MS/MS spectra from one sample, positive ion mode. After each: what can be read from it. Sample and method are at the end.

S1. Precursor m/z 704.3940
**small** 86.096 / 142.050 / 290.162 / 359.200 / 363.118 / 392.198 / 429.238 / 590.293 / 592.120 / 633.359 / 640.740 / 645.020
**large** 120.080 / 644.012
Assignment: Low-mass fragments fit 142.050 C6H8NO3+, 120.080 C8H10N+, 86.096 C5H12N+. Eluted at 3.7 min.

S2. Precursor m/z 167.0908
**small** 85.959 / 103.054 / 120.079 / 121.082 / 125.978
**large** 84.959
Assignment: Best ion formula, uncertain: C9H12NO2+. What was isolated is the M+1 isotope of that ion. Eluted at 4.1 min.

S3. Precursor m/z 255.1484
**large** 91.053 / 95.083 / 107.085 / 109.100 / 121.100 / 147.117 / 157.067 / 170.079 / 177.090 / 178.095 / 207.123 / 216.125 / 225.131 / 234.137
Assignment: Low-mass fragments fit 121.100 C9H13+, 107.085 C8H11+, 91.053 C7H7+. Eluted at 6.0 min.

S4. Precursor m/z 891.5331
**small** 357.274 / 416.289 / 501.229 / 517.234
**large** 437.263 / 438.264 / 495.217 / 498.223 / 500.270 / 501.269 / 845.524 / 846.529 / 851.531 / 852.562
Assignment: Losses from the precursor: CH2O2 to 845.524. Eluted at 6.0 min.

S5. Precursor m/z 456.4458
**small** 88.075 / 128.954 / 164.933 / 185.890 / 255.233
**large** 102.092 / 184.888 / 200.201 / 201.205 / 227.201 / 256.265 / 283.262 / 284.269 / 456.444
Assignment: Low-mass fragments fit 88.075 C4H10NO+. Eluted at 6.5 min.

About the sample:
Mass spectrometer: maXis
Preparation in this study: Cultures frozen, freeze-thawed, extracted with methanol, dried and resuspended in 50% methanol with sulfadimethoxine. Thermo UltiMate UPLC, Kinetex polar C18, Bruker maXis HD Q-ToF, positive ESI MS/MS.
Time: 72 h anaerobic incubation
Run type: medium control
Strain: Clostridiales sp. OBRC5_5
Extract: methanol
Method: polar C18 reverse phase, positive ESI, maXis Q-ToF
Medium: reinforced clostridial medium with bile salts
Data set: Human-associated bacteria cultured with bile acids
